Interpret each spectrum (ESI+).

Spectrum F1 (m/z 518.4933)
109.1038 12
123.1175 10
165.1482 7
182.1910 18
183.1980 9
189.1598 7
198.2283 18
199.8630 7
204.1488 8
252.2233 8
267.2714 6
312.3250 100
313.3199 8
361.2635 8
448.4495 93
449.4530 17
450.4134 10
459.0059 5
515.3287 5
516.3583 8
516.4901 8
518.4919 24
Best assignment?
Best ion formula, uncertain: C34H64NO2+. (p = 0.60). RT 587 s.
Peak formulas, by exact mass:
448.4495: C30H58NO+ (loss of C4H6O)
312.3250: C20H42NO+
182.1910: C12H24N+
123.1175: C9H15+

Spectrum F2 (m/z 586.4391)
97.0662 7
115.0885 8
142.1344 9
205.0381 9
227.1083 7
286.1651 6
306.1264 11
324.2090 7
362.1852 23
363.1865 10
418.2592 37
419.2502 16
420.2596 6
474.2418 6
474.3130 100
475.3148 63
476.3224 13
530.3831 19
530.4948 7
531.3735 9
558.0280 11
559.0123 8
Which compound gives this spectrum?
Best ion formula, uncertain: C36H61NO3P+. A better scan would help confirm this. RT 588 s.

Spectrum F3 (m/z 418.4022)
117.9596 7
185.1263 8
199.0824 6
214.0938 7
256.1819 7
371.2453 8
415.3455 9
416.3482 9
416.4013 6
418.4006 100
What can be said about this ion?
Best ion formula, uncertain: C26H53NNaO+. This ion alone may not settle the call. RT 589 s.

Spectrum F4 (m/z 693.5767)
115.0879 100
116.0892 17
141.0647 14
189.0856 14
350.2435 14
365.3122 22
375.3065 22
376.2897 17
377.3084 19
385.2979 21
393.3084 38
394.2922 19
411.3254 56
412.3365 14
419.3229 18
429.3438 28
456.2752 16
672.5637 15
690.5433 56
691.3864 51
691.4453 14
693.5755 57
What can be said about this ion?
Low-mass fragments fit 115.0879 C5H11N2O+. RT 594 s.

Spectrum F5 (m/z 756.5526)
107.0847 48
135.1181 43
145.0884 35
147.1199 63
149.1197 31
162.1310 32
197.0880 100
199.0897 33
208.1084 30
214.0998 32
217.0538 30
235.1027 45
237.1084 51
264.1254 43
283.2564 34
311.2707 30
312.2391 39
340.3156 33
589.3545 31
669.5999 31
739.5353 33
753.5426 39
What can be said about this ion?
Best ion formula, uncertain: C42H79NO8P+. RT 594 s.

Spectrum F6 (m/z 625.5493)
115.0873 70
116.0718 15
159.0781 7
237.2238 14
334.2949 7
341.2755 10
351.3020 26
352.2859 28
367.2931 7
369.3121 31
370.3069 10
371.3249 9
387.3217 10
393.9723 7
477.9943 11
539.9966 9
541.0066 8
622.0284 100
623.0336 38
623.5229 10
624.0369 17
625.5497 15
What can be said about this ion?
Composition C37H73N2O5+; not identified further. Much of the strong signal is not assigned to this ion. RT 601 s.

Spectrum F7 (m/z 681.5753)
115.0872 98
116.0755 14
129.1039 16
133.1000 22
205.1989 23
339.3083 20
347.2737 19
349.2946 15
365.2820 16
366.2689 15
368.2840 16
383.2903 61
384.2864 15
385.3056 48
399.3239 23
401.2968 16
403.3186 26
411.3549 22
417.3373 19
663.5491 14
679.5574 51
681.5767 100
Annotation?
Low-mass fragments fit 115.0872 C5H11N2O+. RT 601 s.

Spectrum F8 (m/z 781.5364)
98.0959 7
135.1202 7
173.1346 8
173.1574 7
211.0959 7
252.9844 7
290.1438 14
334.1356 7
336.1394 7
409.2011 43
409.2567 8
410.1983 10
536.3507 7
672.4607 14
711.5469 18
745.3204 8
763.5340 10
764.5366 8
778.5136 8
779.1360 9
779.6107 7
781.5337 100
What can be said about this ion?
Low-mass fragments fit 98.0959 C6H12N+. RT 605 s.

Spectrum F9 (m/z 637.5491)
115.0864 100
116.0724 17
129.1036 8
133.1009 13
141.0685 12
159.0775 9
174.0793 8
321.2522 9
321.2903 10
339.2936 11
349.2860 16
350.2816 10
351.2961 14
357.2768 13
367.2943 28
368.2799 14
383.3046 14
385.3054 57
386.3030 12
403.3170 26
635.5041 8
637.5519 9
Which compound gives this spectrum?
Best ion formula, uncertain: C38H73N2O5+. (p = 0.51). RT 605 s.
Peak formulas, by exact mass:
637.5519: precursor
403.3170: C21H43N2O5+
385.3054: C21H41N2O4+
368.2799: C21H38NO4+
367.2943: C21H39N2O3+
357.2768: C19H37N2O4+
349.2860: C21H37N2O2+
339.2936: C24H37N+•
321.2903: C20H37N2O+
321.2522: C19H33N2O2+
159.0775: C6H11N2O3+
133.1009: C10H13+
129.1036: C6H13N2O+
115.0864: C5H11N2O+

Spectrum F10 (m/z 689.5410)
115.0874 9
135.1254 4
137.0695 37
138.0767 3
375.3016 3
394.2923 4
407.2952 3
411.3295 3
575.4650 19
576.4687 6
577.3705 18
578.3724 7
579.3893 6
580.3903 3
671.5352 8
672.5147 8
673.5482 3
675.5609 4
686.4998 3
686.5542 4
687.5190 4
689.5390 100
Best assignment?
Neutral losses: NH3 to 672.5147, H2O to 671.5352. Low-mass fragments fit 115.0874 C5H11N2O+. RT 606 s.

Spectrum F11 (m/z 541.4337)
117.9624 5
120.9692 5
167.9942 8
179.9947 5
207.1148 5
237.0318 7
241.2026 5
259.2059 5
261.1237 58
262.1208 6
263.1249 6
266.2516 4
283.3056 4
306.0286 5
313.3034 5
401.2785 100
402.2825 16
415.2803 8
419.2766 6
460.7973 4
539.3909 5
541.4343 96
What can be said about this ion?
Best ion formula, uncertain: C30H63NaO4P+. This ion alone may not settle the call. (p = 0.62). RT 607 s.
Peak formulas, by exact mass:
541.4343: precursor
401.2785: C20H43NaO4P+

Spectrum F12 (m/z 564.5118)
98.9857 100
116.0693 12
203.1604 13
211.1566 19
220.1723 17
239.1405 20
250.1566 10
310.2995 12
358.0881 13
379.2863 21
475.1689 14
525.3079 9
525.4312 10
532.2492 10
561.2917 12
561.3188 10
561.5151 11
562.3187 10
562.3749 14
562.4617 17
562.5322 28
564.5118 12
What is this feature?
Best ion formula, uncertain: C32H71NO4P+. RT 609 s.

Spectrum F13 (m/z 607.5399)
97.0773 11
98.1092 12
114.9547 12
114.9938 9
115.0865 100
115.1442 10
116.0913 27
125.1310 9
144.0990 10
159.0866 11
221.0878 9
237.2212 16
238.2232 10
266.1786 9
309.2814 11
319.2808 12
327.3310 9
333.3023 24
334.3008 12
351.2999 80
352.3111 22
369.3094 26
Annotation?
Best ion formula, uncertain: C37H71N2O4+. (p = 0.81). RT 616 s.
Peak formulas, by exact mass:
369.3094: C21H41N2O3+
351.2999: C21H39N2O2+
334.3008: C21H38N2O+•
309.2814: C20H37O2+
237.2212: C16H29O+
115.0865: C5H11N2O+
97.0773: C5H9N2+

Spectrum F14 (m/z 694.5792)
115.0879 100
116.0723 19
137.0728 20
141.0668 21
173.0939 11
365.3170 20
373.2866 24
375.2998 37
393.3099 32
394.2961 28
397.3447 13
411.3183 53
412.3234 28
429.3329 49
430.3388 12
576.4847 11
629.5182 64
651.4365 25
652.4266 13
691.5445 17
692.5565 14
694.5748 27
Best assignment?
Low-mass fragments fit 115.0879 C5H11N2O+. RT 617 s.

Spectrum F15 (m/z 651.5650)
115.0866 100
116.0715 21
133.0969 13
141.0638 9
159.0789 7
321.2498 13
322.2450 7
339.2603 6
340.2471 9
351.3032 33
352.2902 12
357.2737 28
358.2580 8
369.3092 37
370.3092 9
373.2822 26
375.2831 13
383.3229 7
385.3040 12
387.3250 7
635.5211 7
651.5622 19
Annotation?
Low-mass fragments fit 133.0969 C5H13N2O2+, 116.0715 C5H10NO2+, 115.0866 C5H11N2O+. Candidate ion formulas, none certain: C39H75N2O5+ 0.25. RT 618 s.

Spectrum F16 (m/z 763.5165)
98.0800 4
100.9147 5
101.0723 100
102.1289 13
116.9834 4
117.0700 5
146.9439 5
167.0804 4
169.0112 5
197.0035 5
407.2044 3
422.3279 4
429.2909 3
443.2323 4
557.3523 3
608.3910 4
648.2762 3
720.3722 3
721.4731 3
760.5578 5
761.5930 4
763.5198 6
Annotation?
Low-mass fragments fit 102.1289 C6H16N+, 101.0723 C4H9N2O+. RT 621 s.

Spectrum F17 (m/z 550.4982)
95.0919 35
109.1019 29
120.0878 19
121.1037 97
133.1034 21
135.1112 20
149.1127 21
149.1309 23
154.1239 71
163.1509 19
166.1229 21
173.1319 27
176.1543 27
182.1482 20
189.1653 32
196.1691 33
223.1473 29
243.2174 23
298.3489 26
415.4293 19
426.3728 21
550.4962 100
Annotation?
Low-mass fragments fit 154.1239 C9H16NO+, 109.1019 C8H13+. RT 624 s.

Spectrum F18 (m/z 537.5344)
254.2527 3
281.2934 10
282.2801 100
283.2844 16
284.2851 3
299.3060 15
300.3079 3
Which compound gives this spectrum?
[M+H]+ of C34H68N2O2; a weak lead is N-[2-(hexadecanoylamino)ethyl]hexadecanamide, CCCCCCCCCCCCCCCC(=O)NCCNC(=O)CCCCCCCCCCCCCCC or something close to it. Class: Fatty Acyls. (p = 0.68). RT 627 s.
Peak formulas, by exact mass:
299.3060: C18H39N2O+
282.2801: C18H36NO+
281.2934: C18H37N2+
Ranked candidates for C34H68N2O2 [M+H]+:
0.68 N-[2-(hexadecanoylamino)ethyl]hexadecanamide, CCCCCCCCCCCCCCCC(=O)NCCNC(=O)CCCCCCCCCCCCCCC
0.32 none of these

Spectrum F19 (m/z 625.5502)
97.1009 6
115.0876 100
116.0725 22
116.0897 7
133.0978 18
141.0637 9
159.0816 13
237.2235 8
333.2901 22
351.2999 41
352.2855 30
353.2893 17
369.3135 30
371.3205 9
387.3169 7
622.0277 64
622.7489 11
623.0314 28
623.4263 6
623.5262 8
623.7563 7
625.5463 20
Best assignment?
[M+H]+ of C37H72N2O5; a weak lead is CCCCCCCCCCCCCCCC(=O)OC(CCCCCCCCCCCCC)CC(=O)NC(CCCN)C(=O)O or something close to it. Class: Carboxylic acids and derivatives. (p = 0.52). RT 633 s.
Peak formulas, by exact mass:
625.5463: precursor
369.3135: C21H41N2O3+
352.2855: C21H38NO3+
351.2999: C21H39N2O2+
333.2901: C21H37N2O+
159.0816: C11H11O+
133.0978: C5H13N2O2+
115.0876: C5H11N2O+
97.1009: C7H13+
Ranked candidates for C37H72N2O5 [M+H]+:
0.21 CCCCCCCCCCCCCCCC(=O)OC(CCCCCCCCCCCCC)CC(=O)NC(CCCN)C(=O)O
0.11 CCCCCCCCCCCCCCCC(=O)OC(CCCCCCCC)CCCCCCC(=O)NC(CCCN)C(=O)O
0.68 none of these

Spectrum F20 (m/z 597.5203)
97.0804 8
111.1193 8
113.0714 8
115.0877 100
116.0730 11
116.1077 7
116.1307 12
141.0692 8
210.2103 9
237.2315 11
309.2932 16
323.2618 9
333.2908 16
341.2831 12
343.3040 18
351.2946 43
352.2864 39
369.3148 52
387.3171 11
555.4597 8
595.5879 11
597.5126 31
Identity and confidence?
[M+H]+ of C35H68N2O5; a weak lead is NAOrn 14:0/16:0, CCCCCCCCCCCCCC(=O)OC(CCCCCCCC)CCCCCCC(=O)NC(CCCN)C(=O)O or something close to it. RT 641 s.

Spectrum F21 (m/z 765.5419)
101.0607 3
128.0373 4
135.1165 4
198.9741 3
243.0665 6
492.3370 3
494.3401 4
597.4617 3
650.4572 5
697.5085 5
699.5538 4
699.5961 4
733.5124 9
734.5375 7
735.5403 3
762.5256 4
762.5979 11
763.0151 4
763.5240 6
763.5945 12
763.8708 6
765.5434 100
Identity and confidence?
Low-mass fragments fit 135.1165 C10H15+, 101.0607 C5H9O2+. RT 641 s.

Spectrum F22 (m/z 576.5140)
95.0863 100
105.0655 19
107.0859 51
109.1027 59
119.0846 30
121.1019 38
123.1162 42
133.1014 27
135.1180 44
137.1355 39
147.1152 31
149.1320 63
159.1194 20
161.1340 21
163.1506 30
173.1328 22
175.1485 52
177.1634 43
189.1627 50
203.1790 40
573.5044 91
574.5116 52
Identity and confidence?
Low-mass fragments fit 173.1328 C13H17+, 135.1180 C10H15+, 133.1014 C10H13+, 121.1019 C9H13+, 107.0859 C8H11+, 105.0655 C3H9N2O2+, 95.0863 C7H11+. RT 645 s.

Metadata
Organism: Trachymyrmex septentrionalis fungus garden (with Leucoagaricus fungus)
MS platform: maXis
This injection: method: UPLC C18 reversed phase, maXis Q-TOF, ESI positive; latitude and longitude as deposited: 34.58 N, 78.45 W; extract: dichloromethane-methanol 2:1; setting: North Carolina (colony collection site); health: healthy; material: fungus garden
Project: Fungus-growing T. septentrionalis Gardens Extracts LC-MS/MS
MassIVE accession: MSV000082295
